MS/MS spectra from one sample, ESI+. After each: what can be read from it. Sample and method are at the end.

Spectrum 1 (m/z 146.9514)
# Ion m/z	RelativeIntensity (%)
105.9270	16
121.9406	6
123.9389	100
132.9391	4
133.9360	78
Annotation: Likely inorganic or metal-containing ion. Estimated probability 0.80. It comes off at 618 s.

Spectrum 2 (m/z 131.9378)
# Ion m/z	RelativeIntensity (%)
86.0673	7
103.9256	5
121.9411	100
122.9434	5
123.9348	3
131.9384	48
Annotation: Likely inorganic or metal-containing ion. Estimated probability 0.80. It comes off at 603 s.

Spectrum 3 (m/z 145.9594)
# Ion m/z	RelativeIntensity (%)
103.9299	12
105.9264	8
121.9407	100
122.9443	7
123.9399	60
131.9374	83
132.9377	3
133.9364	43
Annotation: Likely inorganic or metal-containing ion. Estimated probability 0.80. It comes off at 624 s.

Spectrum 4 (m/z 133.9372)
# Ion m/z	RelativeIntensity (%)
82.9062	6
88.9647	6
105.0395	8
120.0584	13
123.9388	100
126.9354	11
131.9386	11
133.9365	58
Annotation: Likely inorganic or metal-containing ion. Estimated probability 0.65. It comes off at 621 s.

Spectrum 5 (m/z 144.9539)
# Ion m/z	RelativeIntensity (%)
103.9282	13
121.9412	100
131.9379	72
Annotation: Likely inorganic or metal-containing ion. Estimated probability 0.80. It comes off at 615 s.

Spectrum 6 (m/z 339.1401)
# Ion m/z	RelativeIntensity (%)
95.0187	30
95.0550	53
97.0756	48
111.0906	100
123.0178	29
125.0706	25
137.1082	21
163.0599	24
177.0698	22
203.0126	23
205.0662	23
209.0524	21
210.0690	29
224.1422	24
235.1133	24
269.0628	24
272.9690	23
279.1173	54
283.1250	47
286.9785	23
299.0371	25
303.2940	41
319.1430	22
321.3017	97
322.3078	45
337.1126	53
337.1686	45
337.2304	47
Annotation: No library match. No confident formula. Neutral losses: C2H4O2 to 279.1173. Small ions: 97.0756 C5H9N2+. It comes off at 609 s.

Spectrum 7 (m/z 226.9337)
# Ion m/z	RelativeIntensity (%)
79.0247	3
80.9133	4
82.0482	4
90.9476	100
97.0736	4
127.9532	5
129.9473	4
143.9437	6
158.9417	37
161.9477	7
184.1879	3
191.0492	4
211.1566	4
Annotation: Likely inorganic or metal-containing ion. This scan alone may not settle the call. Estimated probability 0.71. It comes off at 604 s.

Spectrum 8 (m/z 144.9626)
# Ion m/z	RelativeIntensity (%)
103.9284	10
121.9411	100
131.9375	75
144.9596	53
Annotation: Likely inorganic or metal-containing ion. Estimated probability 0.80. It comes off at 609 s.

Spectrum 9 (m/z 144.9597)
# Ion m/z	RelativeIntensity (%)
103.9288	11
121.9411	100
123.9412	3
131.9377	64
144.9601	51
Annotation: Likely inorganic or metal-containing ion. Estimated probability 0.80. It comes off at 625 s.

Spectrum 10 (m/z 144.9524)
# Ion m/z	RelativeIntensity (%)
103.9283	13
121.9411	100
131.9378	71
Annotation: Likely inorganic or metal-containing ion. Estimated probability 0.80. It comes off at 623 s.

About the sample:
MS platform: maXis
Run type: blank
Dataset: 20200205 FecalKit LCMS Evaluation
